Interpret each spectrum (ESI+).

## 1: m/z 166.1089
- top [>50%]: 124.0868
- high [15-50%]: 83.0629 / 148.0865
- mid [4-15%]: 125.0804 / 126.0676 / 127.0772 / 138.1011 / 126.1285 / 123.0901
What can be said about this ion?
Tentative composition C7H12N5+. The call may need more than this one scan. (p = 0.84). Elutes at 10.2 min.
Structure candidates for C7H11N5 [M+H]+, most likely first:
2-(4,6-dimethylpyrimidin-2-yl)guanidine, Cc1cc(C)nc(N=C(N)N)n1 (0.15)
2-(2,6-dimethylpyrimidin-4-yl)guanidine, Cc1cc(N=C(N)N)nc(C)n1 (0.06)
other (0.79)
Peak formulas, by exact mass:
m/z 124.0868 C6H10N3+ (loss of CH2N2)

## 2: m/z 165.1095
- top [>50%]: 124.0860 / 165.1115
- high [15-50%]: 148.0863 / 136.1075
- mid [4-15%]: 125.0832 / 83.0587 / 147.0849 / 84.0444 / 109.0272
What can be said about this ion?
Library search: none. Formula: undetermined. Elutes at 9.6 min.

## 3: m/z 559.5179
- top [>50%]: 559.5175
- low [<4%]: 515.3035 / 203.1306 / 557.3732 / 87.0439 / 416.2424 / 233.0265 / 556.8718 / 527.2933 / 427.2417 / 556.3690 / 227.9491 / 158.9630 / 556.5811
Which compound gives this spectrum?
Tentative composition C34H68N2NaO2+. This ion alone may not settle the call. Elutes at 10.5 min.

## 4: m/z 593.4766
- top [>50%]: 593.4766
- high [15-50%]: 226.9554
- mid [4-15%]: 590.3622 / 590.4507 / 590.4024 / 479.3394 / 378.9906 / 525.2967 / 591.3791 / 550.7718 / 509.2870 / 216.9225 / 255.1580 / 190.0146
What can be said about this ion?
Tentative composition C36H65O6+. A better scan would help confirm this. Elutes at 10.3 min.

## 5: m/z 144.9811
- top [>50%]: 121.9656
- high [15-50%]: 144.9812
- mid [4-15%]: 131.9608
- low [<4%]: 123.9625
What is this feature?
Likely inorganic or metal-containing ion. (p = 0.80). Elutes at 9.9 min.

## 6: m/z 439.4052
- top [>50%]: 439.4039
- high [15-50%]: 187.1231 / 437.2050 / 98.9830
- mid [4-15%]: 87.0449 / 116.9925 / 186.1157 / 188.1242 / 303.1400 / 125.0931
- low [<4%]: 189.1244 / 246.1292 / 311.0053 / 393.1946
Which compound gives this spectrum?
Tentative composition C30H51N2+. Elutes at 9.6 min.

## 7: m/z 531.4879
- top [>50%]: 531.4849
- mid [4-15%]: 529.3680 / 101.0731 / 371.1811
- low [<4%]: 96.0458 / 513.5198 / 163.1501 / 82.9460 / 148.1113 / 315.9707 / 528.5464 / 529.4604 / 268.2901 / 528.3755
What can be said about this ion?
Tentative composition C32H64N2NaO2+. This ion alone may not settle the call. Elutes at 9.7 min.

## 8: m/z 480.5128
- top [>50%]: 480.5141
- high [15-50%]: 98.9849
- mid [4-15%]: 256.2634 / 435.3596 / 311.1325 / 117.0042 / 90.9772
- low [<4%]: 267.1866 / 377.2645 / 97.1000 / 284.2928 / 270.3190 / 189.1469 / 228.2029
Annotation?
Tentative composition C32H66NO+. A better scan would help confirm this. Elutes at 9.4 min.

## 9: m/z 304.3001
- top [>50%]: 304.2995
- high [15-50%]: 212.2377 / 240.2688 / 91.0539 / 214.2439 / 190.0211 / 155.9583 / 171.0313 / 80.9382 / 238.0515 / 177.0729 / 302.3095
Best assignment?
Composition C21H38N+; not identified further. Elutes at 10.1 min.

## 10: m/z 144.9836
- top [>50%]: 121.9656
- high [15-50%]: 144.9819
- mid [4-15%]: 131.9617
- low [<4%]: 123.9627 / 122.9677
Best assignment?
Tentative composition C5H2N2NaS+. A better scan would help confirm this. Some main peaks are unassigned, so the spectrum may be mixed. Elutes at 10.1 min.

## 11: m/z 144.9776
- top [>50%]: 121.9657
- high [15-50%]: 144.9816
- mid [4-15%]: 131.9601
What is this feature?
Likely inorganic or metal-containing ion. A better scan would help confirm this. (p = 0.59). Elutes at 10.5 min.

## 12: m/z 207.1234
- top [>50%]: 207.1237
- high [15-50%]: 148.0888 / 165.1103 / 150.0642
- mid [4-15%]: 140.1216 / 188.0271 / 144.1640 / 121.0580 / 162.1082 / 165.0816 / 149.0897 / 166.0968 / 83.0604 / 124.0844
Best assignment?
Tentative composition C10H15N4O+. Elutes at 9.3 min.

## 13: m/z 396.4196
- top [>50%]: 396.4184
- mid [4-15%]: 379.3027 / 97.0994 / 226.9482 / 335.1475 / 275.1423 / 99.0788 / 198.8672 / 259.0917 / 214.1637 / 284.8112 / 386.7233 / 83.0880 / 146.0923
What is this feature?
Tentative composition C26H54NO+. A better scan would help confirm this. Elutes at 9.4 min.

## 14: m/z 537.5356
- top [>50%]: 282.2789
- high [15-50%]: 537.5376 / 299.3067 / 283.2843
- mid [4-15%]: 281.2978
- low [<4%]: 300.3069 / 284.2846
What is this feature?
[M+H]+ of C34H68N2O2; a weak lead is N-[2-(hexadecanoylamino)ethyl]hexadecanamide, CCCCCCCCCCCCCCCC(=O)NCCNC(=O)CCCCCCCCCCCCCCC or something close to it. (p = 0.68). Elutes at 10.5 min.
Structure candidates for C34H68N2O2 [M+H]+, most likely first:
N-[2-(hexadecanoylamino)ethyl]hexadecanamide, CCCCCCCCCCCCCCCC(=O)NCCNC(=O)CCCCCCCCCCCCCCC (0.68)
other (0.32)
Peak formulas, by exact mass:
m/z 282.2789 C18H36NO+
m/z 299.3067 C18H39N2O+
m/z 537.5376 precursor

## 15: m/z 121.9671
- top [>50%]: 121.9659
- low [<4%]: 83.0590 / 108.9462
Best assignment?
Likely inorganic or metal-containing ion. A better scan would help confirm this. (p = 0.68). Elutes at 10.1 min.

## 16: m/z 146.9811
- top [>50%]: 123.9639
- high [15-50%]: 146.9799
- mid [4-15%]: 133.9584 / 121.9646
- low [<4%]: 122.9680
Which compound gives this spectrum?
Likely inorganic or metal-containing ion. (p = 0.80). Elutes at 10.0 min.

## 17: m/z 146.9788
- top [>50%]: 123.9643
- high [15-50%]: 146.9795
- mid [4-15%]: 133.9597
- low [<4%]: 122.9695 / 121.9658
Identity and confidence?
Likely inorganic or metal-containing ion. (p = 0.80). Elutes at 10.4 min.

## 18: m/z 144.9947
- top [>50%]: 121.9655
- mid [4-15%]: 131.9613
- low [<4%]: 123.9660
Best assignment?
Likely inorganic or metal-containing ion. (p = 0.80). Elutes at 10.5 min.

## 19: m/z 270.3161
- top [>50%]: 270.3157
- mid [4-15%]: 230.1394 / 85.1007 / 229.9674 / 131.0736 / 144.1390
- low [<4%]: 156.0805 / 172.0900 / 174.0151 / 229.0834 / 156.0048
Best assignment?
Tentative composition C18H40N+. Elutes at 9.3 min.

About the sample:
Species: Homo sapiens
Acquired on: maXis
Study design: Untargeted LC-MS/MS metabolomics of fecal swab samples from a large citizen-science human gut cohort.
Sample: extract: 90% ethanol, resuspended in 50% methanol; clinical group: unhealthy (not otherwise specified); material: feces
Title: AmericanGut3K dataset
